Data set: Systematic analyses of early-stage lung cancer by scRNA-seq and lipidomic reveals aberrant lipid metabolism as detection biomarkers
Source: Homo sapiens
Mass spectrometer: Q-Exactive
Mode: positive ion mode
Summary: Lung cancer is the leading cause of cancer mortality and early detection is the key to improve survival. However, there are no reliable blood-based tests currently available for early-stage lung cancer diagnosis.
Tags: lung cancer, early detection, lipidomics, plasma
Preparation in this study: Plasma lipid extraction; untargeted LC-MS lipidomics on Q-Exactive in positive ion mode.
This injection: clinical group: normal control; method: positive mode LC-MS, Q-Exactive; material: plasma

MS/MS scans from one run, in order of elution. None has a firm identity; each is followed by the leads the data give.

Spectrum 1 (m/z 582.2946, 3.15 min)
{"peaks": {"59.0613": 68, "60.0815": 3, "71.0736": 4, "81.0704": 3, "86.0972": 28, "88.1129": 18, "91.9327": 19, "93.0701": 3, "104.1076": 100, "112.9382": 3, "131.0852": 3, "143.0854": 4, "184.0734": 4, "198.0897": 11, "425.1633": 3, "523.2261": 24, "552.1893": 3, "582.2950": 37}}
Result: Neutral losses: C3H9N to 523.2261. Likely formula C28H50NO7P ([M+K]+, ion C28H50KNO7P+). (p = 0.86)

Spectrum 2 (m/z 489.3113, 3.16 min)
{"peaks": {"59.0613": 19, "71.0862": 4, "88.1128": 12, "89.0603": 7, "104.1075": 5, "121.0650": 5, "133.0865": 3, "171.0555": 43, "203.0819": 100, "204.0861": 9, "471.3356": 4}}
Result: Low-mass fragments fit 89.0603 C4H9O2+, 88.1128 C5H14N+, 59.0613 C2H7N2+.

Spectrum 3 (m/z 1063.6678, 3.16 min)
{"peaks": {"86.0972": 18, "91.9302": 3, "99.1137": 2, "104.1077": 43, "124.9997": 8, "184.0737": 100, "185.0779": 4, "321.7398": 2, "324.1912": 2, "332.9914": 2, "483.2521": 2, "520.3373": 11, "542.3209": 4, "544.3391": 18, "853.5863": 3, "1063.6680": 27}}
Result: Tentative composition C52H100N2NaO14P2+. The selected precursor is its M+2 isotope peak. (p = 0.62)
